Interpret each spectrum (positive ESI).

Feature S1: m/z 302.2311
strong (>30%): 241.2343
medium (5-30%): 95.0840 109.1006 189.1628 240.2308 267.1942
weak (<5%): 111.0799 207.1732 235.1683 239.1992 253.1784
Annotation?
The ion is C16H32NO4+. A better scan would help confirm this. Some main peaks are unassigned, so the spectrum may be mixed. Retention time: 516 s.

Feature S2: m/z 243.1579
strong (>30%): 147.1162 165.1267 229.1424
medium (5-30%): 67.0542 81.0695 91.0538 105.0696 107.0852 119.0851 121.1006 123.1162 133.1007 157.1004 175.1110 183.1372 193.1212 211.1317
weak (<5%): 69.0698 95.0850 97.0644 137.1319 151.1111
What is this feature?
Tentatively the lipid FA 12:2;O2 methyl ester (C13H22O4, [M+H]+). Estimated probability 0.55. Retention time: 491 s.
Assigned peaks: m/z 67.0542 C5H7+; m/z 69.0698 C5H9+; m/z 81.0695 C6H9+; m/z 91.0538 C7H7+; m/z 95.0850 C7H11+; m/z 97.0644 C6H9O+; m/z 105.0696 C8H9+; m/z 107.0852 C8H11+; m/z 119.0851 C9H11+; m/z 121.1006 C9H13+; m/z 123.1162 C9H15+; m/z 133.1007 C10H13+; m/z 137.1319 C10H17+; m/z 147.1162 C11H15+ (loss of C2H8O4); m/z 157.1004 C12H13+ (loss of CH10O4); m/z 165.1267 C11H17O+ (loss of C2H6O3); m/z 175.1110 C12H15O+ (loss of CH8O3); m/z 183.1372 C11H19O2+ (loss of C2H4O2); m/z 193.1212 C12H17O2+ (loss of CH6O2); m/z 211.1317 C12H19O3+ (loss of CH4O); m/z 229.1424 C12H21O4+ (loss of CH2)

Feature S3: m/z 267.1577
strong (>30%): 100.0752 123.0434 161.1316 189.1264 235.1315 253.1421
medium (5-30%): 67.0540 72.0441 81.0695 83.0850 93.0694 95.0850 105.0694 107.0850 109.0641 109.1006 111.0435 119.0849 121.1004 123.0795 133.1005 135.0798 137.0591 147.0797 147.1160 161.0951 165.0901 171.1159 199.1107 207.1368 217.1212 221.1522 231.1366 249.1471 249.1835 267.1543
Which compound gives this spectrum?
C15H23O4+; most likely C15H22O4 as [M+H]+. No structure assigned. Estimated probability 0.87. Retention time: 478 s.
Assigned peaks: m/z 67.0540 C5H7+; m/z 81.0695 C6H9+; m/z 83.0850 C6H11+; m/z 93.0694 C7H9+; m/z 95.0850 C7H11+; m/z 105.0694 C8H9+; m/z 107.0850 C8H11+; m/z 109.0641 C7H9O+; m/z 109.1006 C8H13+; m/z 111.0435 C6H7O2+; m/z 119.0849 C9H11+; m/z 121.1004 C9H13+; m/z 123.0434 C7H7O2+; m/z 123.0795 C8H11O+; m/z 133.1005 C10H13+; m/z 135.0798 C9H11O+; m/z 137.0591 C8H9O2+; m/z 147.0797 C10H11O+; m/z 147.1160 C11H15+; m/z 161.0951 C11H13O+; m/z 161.1316 C12H17+; m/z 165.0901 C10H13O2+; m/z 171.1159 C13H15+ (loss of C2H8O4); m/z 189.1264 C13H17O+ (loss of C2H6O3); m/z 199.1107 C14H15O+ (loss of CH8O3); m/z 207.1368 C13H19O2+ (loss of C2H4O2); m/z 217.1212 C14H17O2+ (loss of CH6O2); m/z 221.1522 C14H21O2+ (loss of CH2O2); m/z 231.1366 C15H19O2+ (loss of 2 H2O); m/z 235.1315 C14H19O3+ (loss of CH4O); m/z 249.1471 C15H21O3+ (loss of H2O); m/z 253.1421 C14H21O4+ (loss of CH2)

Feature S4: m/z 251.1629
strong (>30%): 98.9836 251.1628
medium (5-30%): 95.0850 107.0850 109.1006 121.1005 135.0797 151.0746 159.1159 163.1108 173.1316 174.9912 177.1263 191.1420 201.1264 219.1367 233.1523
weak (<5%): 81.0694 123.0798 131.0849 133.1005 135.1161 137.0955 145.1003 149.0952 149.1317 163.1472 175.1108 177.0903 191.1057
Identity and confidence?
C15H23O3+; most likely C15H22O3 as [M+H]+. No structure assigned. Retention time: 516 s.

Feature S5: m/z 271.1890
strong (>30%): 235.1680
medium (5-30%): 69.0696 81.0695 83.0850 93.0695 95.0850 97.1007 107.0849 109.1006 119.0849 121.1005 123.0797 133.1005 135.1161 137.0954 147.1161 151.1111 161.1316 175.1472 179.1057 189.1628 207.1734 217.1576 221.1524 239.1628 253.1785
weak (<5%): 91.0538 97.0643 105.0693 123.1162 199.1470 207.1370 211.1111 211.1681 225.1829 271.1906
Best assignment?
Tentatively the lipid FA 15:2;O2 (C15H26O4, [M+H]+). Estimated probability 0.67. Retention time: 501 s.
Assigned peaks: m/z 69.0696 C5H9+; m/z 81.0695 C6H9+; m/z 83.0850 C6H11+; m/z 93.0695 C7H9+; m/z 95.0850 C7H11+; m/z 97.1007 C7H13+; m/z 105.0693 C8H9+; m/z 107.0849 C8H11+; m/z 109.1006 C8H13+; m/z 119.0849 C9H11+; m/z 121.1005 C9H13+; m/z 123.0797 C8H11O+; m/z 133.1005 C10H13+; m/z 135.1161 C10H15+; m/z 137.0954 C9H13O+; m/z 147.1161 C11H15+; m/z 151.1111 C10H15O+; m/z 161.1316 C12H17+; m/z 175.1472 C13H19+ (loss of C2H8O4); m/z 189.1628 C14H21+ (loss of CH6O4); m/z 199.1470 C15H19+ (loss of H8O4); m/z 207.1370 C13H19O2+ (loss of C2H8O2); m/z 207.1734 C14H23O+ (loss of CH2O2 + H2O); m/z 211.1681 C13H23O2+ (loss of C2H4O2); m/z 217.1576 C15H21O+ (loss of 3 H2O); m/z 221.1524 C14H21O2+ (loss of CH6O2); m/z 225.1829 C14H25O2+ (loss of CH2O2); m/z 235.1680 C15H23O2+ (loss of 2 H2O); m/z 239.1628 C14H23O3+ (loss of CH4O); m/z 253.1785 C15H25O3+ (loss of H2O); m/z 271.1906 C15H27O4+ (precursor)

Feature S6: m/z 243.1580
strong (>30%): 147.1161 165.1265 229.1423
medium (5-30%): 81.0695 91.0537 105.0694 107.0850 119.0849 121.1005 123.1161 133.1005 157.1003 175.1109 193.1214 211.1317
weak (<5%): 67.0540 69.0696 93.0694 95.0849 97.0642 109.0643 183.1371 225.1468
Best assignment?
Tentatively the lipid FA 12:2;O2 methyl ester (C13H22O4, [M+H]+). Estimated probability 0.55. Retention time: 486 s.
Assigned peaks: m/z 81.0695 C6H9+; m/z 91.0537 C7H7+; m/z 95.0849 C7H11+; m/z 97.0642 C6H9O+; m/z 105.0694 C8H9+; m/z 107.0850 C8H11+; m/z 119.0849 C9H11+; m/z 121.1005 C9H13+; m/z 123.1161 C9H15+; m/z 133.1005 C10H13+; m/z 147.1161 C11H15+ (loss of C2H8O4); m/z 157.1003 C12H13+ (loss of CH10O4); m/z 165.1265 C11H17O+ (loss of C2H6O3); m/z 175.1109 C12H15O+ (loss of CH8O3); m/z 193.1214 C12H17O2+ (loss of CH6O2); m/z 211.1317 C12H19O3+ (loss of CH4O); m/z 229.1423 C12H21O4+ (loss of CH2)

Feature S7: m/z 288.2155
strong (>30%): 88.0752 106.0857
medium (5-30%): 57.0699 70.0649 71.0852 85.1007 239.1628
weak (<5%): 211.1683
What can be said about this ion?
The ion is C15H30NO4+. A better scan would help confirm this. Estimated probability 0.98. Retention time: 516 s.
Assigned peaks: m/z 57.0699 C4H9+; m/z 71.0852 C5H11+; m/z 85.1007 C6H13+; m/z 239.1628 C14H23O3+ (loss of CH7NO)

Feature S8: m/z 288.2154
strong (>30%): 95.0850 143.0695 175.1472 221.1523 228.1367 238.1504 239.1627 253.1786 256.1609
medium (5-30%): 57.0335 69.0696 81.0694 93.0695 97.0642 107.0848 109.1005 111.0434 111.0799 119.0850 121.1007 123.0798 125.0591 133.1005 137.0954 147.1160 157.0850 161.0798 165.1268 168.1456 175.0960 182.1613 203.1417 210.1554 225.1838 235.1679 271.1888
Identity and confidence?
C15H30NO4+; most likely C15H26O4 as [M+NH4]+. No structure assigned. Estimated probability 0.97. Retention time: 482 s.
Assigned peaks: m/z 57.0335 C3H5O+; m/z 69.0696 C5H9+; m/z 81.0694 C6H9+; m/z 93.0695 C7H9+; m/z 95.0850 C7H11+; m/z 97.0642 C6H9O+; m/z 107.0848 C8H11+; m/z 109.1005 C8H13+; m/z 111.0434 C6H7O2+; m/z 111.0799 C7H11O+; m/z 119.0850 C9H11+; m/z 121.1007 C9H13+; m/z 123.0798 C8H11O+; m/z 125.0591 C7H9O2+; m/z 133.1005 C10H13+; m/z 137.0954 C9H13O+; m/z 143.0695 C7H11O3+; m/z 147.1160 C11H15+; m/z 157.0850 C8H13O3+; m/z 161.0798 C7H13O4+; m/z 175.0960 C8H15O4+; m/z 175.1472 C13H19+; m/z 203.1417 C14H19O+ (loss of CH11NO3); m/z 221.1523 C14H21O2+ (loss of CH9NO2); m/z 225.1838 C14H25O2+ (loss of CH5NO2); m/z 235.1679 C15H23O2+ (loss of 2 H2O + NH3); m/z 239.1627 C14H23O3+ (loss of CH7NO); m/z 253.1786 C15H25O3+ (loss of H2O + NH3); m/z 271.1888 C15H27O4+ (loss of NH3)

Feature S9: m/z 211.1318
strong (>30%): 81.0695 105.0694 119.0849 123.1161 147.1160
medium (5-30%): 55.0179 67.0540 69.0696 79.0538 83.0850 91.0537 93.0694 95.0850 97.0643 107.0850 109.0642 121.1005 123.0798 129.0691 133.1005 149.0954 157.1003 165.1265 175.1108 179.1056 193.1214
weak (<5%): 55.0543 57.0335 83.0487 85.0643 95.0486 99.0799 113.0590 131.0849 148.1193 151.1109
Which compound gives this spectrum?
Tentatively the lipid FA 12:2;O2 (C12H20O4, [M+H-H2O]+). Estimated probability 0.51. Retention time: 487 s.
Assigned peaks: m/z 55.0179 C3H3O+; m/z 57.0335 C3H5O+; m/z 67.0540 C5H7+; m/z 69.0696 C5H9+; m/z 79.0538 C6H7+; m/z 81.0695 C6H9+; m/z 83.0487 C5H7O+; m/z 83.0850 C6H11+; m/z 85.0643 C5H9O+; m/z 91.0537 C7H7+; m/z 93.0694 C7H9+; m/z 95.0486 C6H7O+; m/z 95.0850 C7H11+; m/z 97.0643 C6H9O+; m/z 105.0694 C8H9+; m/z 107.0850 C8H11+; m/z 109.0642 C7H9O+; m/z 119.0849 C9H11+ (loss of C3H8O3); m/z 121.1005 C9H13+ (loss of C3H6O3); m/z 123.0798 C8H11O+ (loss of C4H8O2); m/z 123.1161 C9H15+ (loss of C3H4O3); m/z 129.0691 C10H9+ (loss of C2H10O3); m/z 131.0849 C10H11+ (loss of C2H8O3); m/z 133.1005 C10H13+ (loss of C2H6O3); m/z 147.1160 C11H15+ (loss of CH2O2 + H2O); m/z 149.0954 C10H13O+ (loss of C2H6O2); m/z 151.1109 C10H15O+ (loss of C2H4O2); m/z 157.1003 C12H13+ (loss of 3 H2O); m/z 165.1265 C11H17O+ (loss of CH2O2); m/z 175.1108 C12H15O+ (loss of 2 H2O); m/z 179.1056 C11H15O2+ (loss of CH4O); m/z 193.1214 C12H17O2+ (loss of H2O)

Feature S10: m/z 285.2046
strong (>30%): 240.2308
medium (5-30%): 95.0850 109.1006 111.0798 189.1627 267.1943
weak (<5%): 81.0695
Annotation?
The ion is C16H29O4+. A better scan would help confirm this. Some main peaks are unassigned, so the spectrum may be mixed. Retention time: 513 s.

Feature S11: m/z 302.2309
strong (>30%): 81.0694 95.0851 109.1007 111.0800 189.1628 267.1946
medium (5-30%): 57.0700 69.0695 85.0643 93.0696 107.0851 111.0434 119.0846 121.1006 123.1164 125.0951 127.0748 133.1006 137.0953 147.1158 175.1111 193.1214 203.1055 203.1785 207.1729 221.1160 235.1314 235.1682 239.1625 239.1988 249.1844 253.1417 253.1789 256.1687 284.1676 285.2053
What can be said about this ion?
C16H32NO4+; most likely C16H28O4 as [M+NH4]+. No structure assigned. Estimated probability 0.90. Retention time: 510 s.
Assigned peaks: m/z 57.0700 C4H9+; m/z 69.0695 C5H9+; m/z 81.0694 C6H9+; m/z 85.0643 C5H9O+; m/z 93.0696 C7H9+; m/z 95.0851 C7H11+; m/z 107.0851 C8H11+; m/z 109.1007 C8H13+; m/z 111.0434 C6H7O2+; m/z 111.0800 C7H11O+; m/z 119.0846 C9H11+; m/z 121.1006 C9H13+; m/z 123.1164 C9H15+; m/z 125.0951 C8H13O+; m/z 127.0748 C7H11O2+; m/z 133.1006 C10H13+; m/z 137.0953 C9H13O+; m/z 147.1158 C11H15+; m/z 189.1628 C14H21+; m/z 203.1785 C15H23+ (loss of CH9NO4); m/z 207.1729 C14H23O+ (loss of C2H9NO3); m/z 235.1682 C15H23O2+ (loss of CH9NO2); m/z 239.1625 C14H23O3+ (loss of C2H9NO); m/z 239.1988 C15H27O2+ (loss of CH5NO2); m/z 249.1844 C16H25O2+ (loss of 2 H2O + NH3); m/z 253.1789 C15H25O3+ (loss of CH7NO); m/z 267.1946 C16H27O3+ (loss of H2O + NH3); m/z 285.2053 C16H29O4+ (loss of NH3)

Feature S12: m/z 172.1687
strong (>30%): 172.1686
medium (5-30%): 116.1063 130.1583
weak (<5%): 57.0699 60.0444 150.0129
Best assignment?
[M+H]+ of C10H21NO, probably N,N-Dibutylacetamide, CCCCN(CCCC)C(C)=O. Estimated probability 0.71. Retention time: 477 s.
Assigned peaks: m/z 57.0699 C4H9+; m/z 60.0444 C2H6NO+; m/z 116.1063 C6H14NO+ (loss of C4H8); m/z 130.1583 C8H20N+ (loss of C2H2O); m/z 172.1686 C10H22NO+ (precursor)
Candidates for C10H21NO [M+H]+, with the chance of each: 0.71 N,N-Dibutylacetamide, CCCCN(CCCC)C(C)=O; 0.29 not listed

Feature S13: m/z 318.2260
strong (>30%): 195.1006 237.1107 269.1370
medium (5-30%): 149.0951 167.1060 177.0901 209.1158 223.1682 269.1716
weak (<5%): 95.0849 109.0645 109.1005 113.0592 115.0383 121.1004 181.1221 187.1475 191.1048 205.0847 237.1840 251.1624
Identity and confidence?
The ion is C16H32NO5+. A better scan would help confirm this. Some main peaks are unassigned, so the spectrum may be mixed. Retention time: 499 s.

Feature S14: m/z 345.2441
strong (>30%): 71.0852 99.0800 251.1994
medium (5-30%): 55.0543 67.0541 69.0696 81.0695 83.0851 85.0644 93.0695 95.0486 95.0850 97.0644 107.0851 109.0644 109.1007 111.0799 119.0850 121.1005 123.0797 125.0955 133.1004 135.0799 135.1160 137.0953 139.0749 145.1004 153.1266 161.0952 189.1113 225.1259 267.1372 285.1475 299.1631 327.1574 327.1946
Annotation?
Low-mass fragments fit 153.1266 C10H17O+, 145.1004 C11H13+, 139.0749 C8H11O2+, 137.0953 C9H13O+, 135.1160 C10H15+, 135.0799 C9H11O+, 133.1004 C10H13+, 125.0955 C8H13O+, 123.0797 C8H11O+, 121.1005 C9H13+, 119.0850 C9H11+, 111.0799 C7H11O+, 109.1007 C8H13+, 109.0644 C7H9O+, 107.0851 C8H11+, 99.0800 C6H11O+, 97.0644 C6H9O+, 95.0850 C7H11+, 95.0486 C6H7O+, 93.0695 C7H9+, 85.0644 C5H9O+, 83.0851 C6H11+, 81.0695 C6H9+, 71.0852 C5H11+, 69.0696 C5H9+, 67.0541 C5H7+, 55.0543 C4H7+. Tentative formulas, best first: C19H37O3S+ (84% of fragment height). Retention time: 476 s.

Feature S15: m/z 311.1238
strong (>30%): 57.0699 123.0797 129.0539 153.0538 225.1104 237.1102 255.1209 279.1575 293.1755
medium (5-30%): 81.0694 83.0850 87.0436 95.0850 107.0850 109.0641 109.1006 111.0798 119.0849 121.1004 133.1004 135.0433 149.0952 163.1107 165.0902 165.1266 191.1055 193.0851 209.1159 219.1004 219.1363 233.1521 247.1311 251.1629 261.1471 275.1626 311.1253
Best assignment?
C14H24KO5+; most likely C14H24O5 as [M+K]+. No structure assigned. Another ion of the same compound would help confirm this. Estimated probability 0.83. Retention time: 479 s.
Assigned peaks: m/z 57.0699 C4H9+; m/z 81.0694 C6H9+; m/z 83.0850 C6H11+; m/z 87.0436 C4H7O2+; m/z 95.0850 C7H11+; m/z 107.0850 C8H11+; m/z 109.0641 C7H9O+; m/z 109.1006 C8H13+; m/z 111.0798 C7H11O+; m/z 119.0849 C9H11+; m/z 121.1004 C9H13+; m/z 123.0797 C8H11O+; m/z 129.0539 C6H9O3+; m/z 133.1004 C10H13+; m/z 135.0433 C8H7O2+; m/z 149.0952 C10H13O+; m/z 153.0538 C8H9O3+; m/z 163.1107 C11H15O+; m/z 165.0902 C10H13O2+; m/z 165.1266 C11H17O+; m/z 191.1055 C12H15O2+; m/z 193.0851 C11H13O3+; m/z 209.1159 C12H17O3+; m/z 219.1363 C14H19O2+ (loss of H5KO3); m/z 225.1104 C12H17O4+ (loss of C2H7KO); m/z 311.1253 C14H24KO5+ (precursor)

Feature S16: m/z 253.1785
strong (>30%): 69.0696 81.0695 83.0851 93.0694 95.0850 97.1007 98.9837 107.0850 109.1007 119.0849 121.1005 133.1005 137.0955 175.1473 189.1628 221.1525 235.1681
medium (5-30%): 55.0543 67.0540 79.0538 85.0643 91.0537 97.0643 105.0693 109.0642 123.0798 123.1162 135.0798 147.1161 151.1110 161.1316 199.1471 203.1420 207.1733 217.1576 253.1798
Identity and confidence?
The ion is C15H25O3+. Estimated probability 1.00. Retention time: 515 s.
Assigned peaks: m/z 55.0543 C4H7+; m/z 67.0540 C5H7+; m/z 69.0696 C5H9+; m/z 79.0538 C6H7+; m/z 81.0695 C6H9+; m/z 83.0851 C6H11+; m/z 85.0643 C5H9O+; m/z 91.0537 C7H7+; m/z 93.0694 C7H9+; m/z 95.0850 C7H11+; m/z 97.0643 C6H9O+; m/z 97.1007 C7H13+; m/z 105.0693 C8H9+; m/z 107.0850 C8H11+; m/z 109.0642 C7H9O+; m/z 109.1007 C8H13+; m/z 119.0849 C9H11+; m/z 121.1005 C9H13+; m/z 123.0798 C8H11O+; m/z 123.1162 C9H15+; m/z 133.1005 C10H13+; m/z 135.0798 C9H11O+; m/z 137.0955 C9H13O+; m/z 147.1161 C11H15+; m/z 151.1110 C10H15O+; m/z 161.1316 C12H17+ (loss of C3H8O3); m/z 175.1473 C13H19+ (loss of C2H6O3); m/z 189.1628 C14H21+ (loss of CH2O2 + H2O); m/z 199.1471 C15H19+ (loss of 3 H2O); m/z 203.1420 C14H19O+ (loss of CH6O2); m/z 207.1733 C14H23O+ (loss of CH2O2); m/z 217.1576 C15H21O+ (loss of 2 H2O); m/z 221.1525 C14H21O2+ (loss of CH4O); m/z 235.1681 C15H23O2+ (loss of H2O); m/z 253.1798 C15H25O3+ (precursor)

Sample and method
Source given for the study: environmental samples
Material: algae extract 45% in marine DOM
Method: laboratory 30
Extract: PPL solid-phase extraction
Title: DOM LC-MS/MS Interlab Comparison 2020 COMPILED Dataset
